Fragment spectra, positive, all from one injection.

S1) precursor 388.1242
m/z = 353.0866, intensity = 100
m/z = 307.0815, intensity = 57, label = C15H15O7+ loss of CH7NO3
m/z = 335.0757, intensity = 56
m/z = 335.1125, intensity = 53
m/z = 353.1244, intensity = 49
m/z = 325.0918, intensity = 43
m/z = 85.0289, intensity = 42, label = C4H5O2+
m/z = 371.0921, intensity = 40
m/z = 127.0394, intensity = 39, label = C6H7O3+
m/z = 289.0706, intensity = 38, label = C15H13O6+ loss of CH9NO4
m/z = 289.1075, intensity = 38
m/z = 307.1171, intensity = 33
m/z = 145.0497, intensity = 29, label = C6H9O4+
m/z = 317.1018, intensity = 28
m/z = 261.0775, intensity = 27, label = C14H13O5+ loss of C2H9NO5
m/z = 97.0290, intensity = 26, label = C5H5O2+
m/z = 99.0446, intensity = 26, label = C5H7O2+
m/z = 261.1115, intensity = 25
m/z = 159.0654, intensity = 25, label = C7H11O4+
m/z = 371.1347, intensity = 23
m/z = 189.0913, intensity = 20, label = C12H13O2+ loss of C4H9NO8
m/z = 279.0874, intensity = 20, label = C14H15O6+ loss of C2H7NO4
Ion C16H22NO10+, likely [M+NH4]+ of C16H18O10; structure open. (p = 0.92). RT 0.7 min.

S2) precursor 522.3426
m/z = 276.2688, intensity = 100, label = C19H34N+
m/z = 81.0705, intensity = 95, label = C6H9+
m/z = 91.0548, intensity = 60, label = C7H7+
m/z = 93.0703, intensity = 59, label = C7H9+
m/z = 95.0859, intensity = 56, label = C7H11+
m/z = 486.4773, intensity = 53
m/z = 133.1010, intensity = 51
m/z = 119.0857, intensity = 51, label = C9H11+
m/z = 107.0859, intensity = 48, label = C8H11+
m/z = 121.1010, intensity = 43, label = C9H13+
m/z = 105.0699, intensity = 42, label = C8H9+
m/z = 84.0812, intensity = 41, label = C5H10N+
m/z = 109.1015, intensity = 38, label = C8H13+
m/z = 159.1167, intensity = 36, label = C12H15+
m/z = 79.0547, intensity = 34, label = C6H7+
m/z = 109.0650, intensity = 30, label = C7H9O+
m/z = 211.2169, intensity = 30
m/z = 149.0961, intensity = 28, label = C10H13O+
m/z = 104.1073, intensity = 28, label = C5H14NO+
m/z = 95.0496, intensity = 28, label = C6H7O+
m/z = 147.0804, intensity = 27, label = C10H11O+
m/z = 504.3679, intensity = 26
Ion formula probably C29H48NO7+. (p = 0.79). RT 9.8 min.

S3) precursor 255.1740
m/z = 255.1744, intensity = 100, label = C18H23O+ precursor
m/z = 209.1170, intensity = 72
m/z = 135.0805, intensity = 67, label = C9H11O+ loss of C9H12
m/z = 237.1113, intensity = 22
m/z = 171.1168, intensity = 16, label = C13H15+ loss of C5H8O
m/z = 107.0858, intensity = 15, label = C8H11+ loss of C10H12O
m/z = 173.1326, intensity = 12, label = C13H17+ loss of C5H6O
m/z = 211.1482, intensity = 12, label = C16H19+ loss of C2H4O
m/z = 213.1638, intensity = 10, label = C16H21+ loss of C2H2O
m/z = 153.0547, intensity = 9
m/z = 199.1114, intensity = 7, label = C14H15O+ loss of C4H8
m/z = 119.0855, intensity = 7, label = C9H11+ loss of C9H12O
m/z = 117.0702, intensity = 7, label = C9H9+ loss of C9H14O
m/z = 197.1321, intensity = 7, label = C15H17+ loss of C3H6O
m/z = 237.1628, intensity = 6
m/z = 93.0703, intensity = 6, label = C7H9+ loss of C11H14O
m/z = 185.1325, intensity = 6, label = C14H17+ loss of C4H6O
m/z = 111.0444, intensity = 6
m/z = 81.0705, intensity = 6, label = C6H9+ loss of C12H14O
m/z = 95.0859, intensity = 6, label = C7H11+ loss of C11H12O
m/z = 240.1139, intensity = 5
m/z = 109.0654, intensity = 5, label = C7H9O+ loss of C11H14
Composition C18H23O+; not identified further. (p = 0.96). RT 10.7 min.
Candidates for C18H24O2 [M+H-H2O]+, with the chance of each: CC(=CC=CC(C)=CC(=O)O)C=C1CCCC(C)=C1C 14%; none of these 86%

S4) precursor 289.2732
m/z = 89.0602, intensity = 100
m/z = 107.0706, intensity = 53, label = C4H11O3+ loss of C13H26
m/z = 85.1018, intensity = 29, label = C6H13+
m/z = 145.1014, intensity = 13
m/z = 105.0705, intensity = 13
m/z = 215.1800, intensity = 12
m/z = 243.1371, intensity = 12
m/z = 107.0859, intensity = 11, label = C8H11+ loss of C9H26O3
m/z = 119.0862, intensity = 9
m/z = 173.1328, intensity = 8
m/z = 121.1015, intensity = 8, label = C9H13+ loss of C8H24O3
m/z = 133.1014, intensity = 8
m/z = 95.0862, intensity = 8, label = C7H11+ loss of C10H26O3
m/z = 159.1166, intensity = 8
m/z = 243.1743, intensity = 8
m/z = 157.1022, intensity = 8
m/z = 271.1346, intensity = 8
m/z = 147.0811, intensity = 7
m/z = 81.0708, intensity = 7, label = C6H9+
m/z = 161.1328, intensity = 7
m/z = 95.0611, intensity = 7
m/z = 109.0652, intensity = 7
Ion C17H37O3+, likely [M+H]+ of C17H36O3; structure open. A better scan would help confirm this. (p = 0.92). RT 11.1 min.

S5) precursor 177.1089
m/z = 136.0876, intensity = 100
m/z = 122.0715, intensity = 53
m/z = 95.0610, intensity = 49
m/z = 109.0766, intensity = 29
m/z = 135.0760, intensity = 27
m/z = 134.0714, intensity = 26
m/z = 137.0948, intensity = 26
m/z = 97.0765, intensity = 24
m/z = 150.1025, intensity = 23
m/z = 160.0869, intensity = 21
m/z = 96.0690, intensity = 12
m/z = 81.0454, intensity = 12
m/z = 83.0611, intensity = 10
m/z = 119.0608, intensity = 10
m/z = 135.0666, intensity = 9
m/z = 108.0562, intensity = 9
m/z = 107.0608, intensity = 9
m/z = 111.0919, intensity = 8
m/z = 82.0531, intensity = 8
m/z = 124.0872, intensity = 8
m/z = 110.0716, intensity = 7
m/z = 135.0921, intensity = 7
No confident match or formula. RT 11.9 min.

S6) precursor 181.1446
m/z = 181.1446, intensity = 100, label = C9H17N4+ precursor
m/z = 164.1182, intensity = 89, label = C9H14N3+ loss of NH3
m/z = 123.0919, intensity = 74, label = C7H11N2+ loss of C2H6N2
m/z = 138.1024, intensity = 57, label = C7H12N3+ loss of C2H5N
m/z = 97.0764, intensity = 49, label = C5H9N2+ loss of C4H8N2
m/z = 139.0977, intensity = 47, label = C6H11N4+ loss of C3H6
m/z = 116.9721, intensity = 39
m/z = 111.0919, intensity = 32, label = C6H11N2+ loss of C3H6N2
m/z = 111.9689, intensity = 29
m/z = 122.0714, intensity = 26, label = C6H8N3+ loss of C3H9N
m/z = 110.0718, intensity = 24, label = C5H8N3+ loss of C4H9N
m/z = 112.0873, intensity = 21, label = C5H10N3+ loss of C4H7N
m/z = 140.1184, intensity = 19, label = C7H14N3+ loss of C2H3N
m/z = 98.0718, intensity = 17, label = C4H8N3+ loss of C5H9N
m/z = 82.0657, intensity = 17, label = C5H8N+ loss of C4H9N3
m/z = 99.0558, intensity = 17
m/z = 95.0610, intensity = 16, label = C5H7N2+ loss of C4H10N2
m/z = 164.0819, intensity = 16
m/z = 126.1031, intensity = 16, label = C6H12N3+ loss of C3H5N
m/z = 85.0766, intensity = 15, label = C4H9N2+ loss of C5H8N2
m/z = 84.0815, intensity = 15, label = C5H10N+ loss of C4H7N3
m/z = 109.0764, intensity = 13, label = C6H9N2+ loss of C3H8N2
Ion formula probably C9H17N4+. (p = 0.88). RT 12.2 min.

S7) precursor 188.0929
m/z = 147.0660, intensity = 100, label = C7H7N4+ loss of C2H3N
m/z = 188.0924, intensity = 85, label = C9H10N5+ precursor
m/z = 161.0821, intensity = 28, label = C8H9N4+ loss of HCN
m/z = 165.0082, intensity = 27
m/z = 120.0559, intensity = 26, label = C6H6N3+ loss of C3H4N2
m/z = 106.0405, intensity = 25, label = C5H4N3+ loss of C4H6N2
m/z = 147.0784, intensity = 22
m/z = 106.0527, intensity = 22, label = C6H6N2+•
m/z = 146.9979, intensity = 21
m/z = 165.0770, intensity = 20
m/z = 148.0736, intensity = 18
m/z = 122.0715, intensity = 14, label = C6H8N3+ loss of C3H2N2
m/z = 146.0712, intensity = 12, label = C8H8N3+ loss of CH2N2
m/z = 81.0454, intensity = 10, label = C4H5N2+ loss of C5H5N3
m/z = 107.0607, intensity = 10, label = C6H7N2+ loss of C3H3N3
m/z = 123.9818, intensity = 8
m/z = 79.0298, intensity = 7, label = C4H3N2+ loss of C5H7N3
m/z = 93.0449, intensity = 7, label = C5H5N2+ loss of C4H5N3
m/z = 147.0910, intensity = 6
m/z = 121.9659, intensity = 5
m/z = 134.0709, intensity = 5, label = C7H8N3+ loss of C2H2N2
m/z = 105.0447, intensity = 5, label = C6H5N2+ loss of C3H5N3
Composition C9H10N5+; not identified further. A better scan would help confirm this. (p = 0.97). RT 12.3 min.

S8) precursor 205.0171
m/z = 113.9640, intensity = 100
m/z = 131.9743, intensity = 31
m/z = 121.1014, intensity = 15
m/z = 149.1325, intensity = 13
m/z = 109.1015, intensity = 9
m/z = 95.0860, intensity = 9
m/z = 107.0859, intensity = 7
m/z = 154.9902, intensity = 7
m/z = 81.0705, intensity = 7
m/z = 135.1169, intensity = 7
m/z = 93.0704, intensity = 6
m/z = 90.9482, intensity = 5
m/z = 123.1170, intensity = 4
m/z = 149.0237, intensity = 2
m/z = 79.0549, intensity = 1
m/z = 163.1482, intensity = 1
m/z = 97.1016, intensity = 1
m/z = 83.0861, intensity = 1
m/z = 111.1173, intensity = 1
Likely iron adduct ion: FeC7H9N4+. (p = 0.71). RT 13.1 min.

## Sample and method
Instrument: Q Exactive
Preparation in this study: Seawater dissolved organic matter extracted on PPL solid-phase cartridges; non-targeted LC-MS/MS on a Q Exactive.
Run type: pooled QC
Dataset: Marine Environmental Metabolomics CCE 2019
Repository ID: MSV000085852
